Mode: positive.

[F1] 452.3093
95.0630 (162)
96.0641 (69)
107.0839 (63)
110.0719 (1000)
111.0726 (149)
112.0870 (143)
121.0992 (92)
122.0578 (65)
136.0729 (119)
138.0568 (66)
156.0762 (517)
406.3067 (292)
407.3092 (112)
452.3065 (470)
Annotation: Ion C24H42N3O5+, likely [M+H]+ of C24H41N3O5; structure open. A better scan would help confirm this. Elutes at 4.9 min.
Ranked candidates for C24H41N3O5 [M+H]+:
- O=C(O)CCCCCCCCCCCCCCCCC(=O)NC(Cc1cnc[nH]1)C(=O)O (in silico) 0.10
- none of these 0.90
Annotated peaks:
- m/z 110.0719 C5H8N3+
- m/z 112.0870 C5H10N3+
- m/z 156.0762 C6H10N3O2+
- m/z 406.3067 C23H40N3O3+ (CH2O2 lost)
- m/z 452.3065 precursor

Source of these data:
Organism: Mus musculus
MS platform: maXis
Sample: health: healthy; extract: methanol-water (7:3); treatment: gavage of Taurocholic acid; material: caecum; background: antibiotic treated (ampicillin, vancomycin, neomycin, metronidazole); method: C18 reverse phase, ESI positive, maXis Impact HD
Project: Antibiotic Mice All Tissue
MassIVE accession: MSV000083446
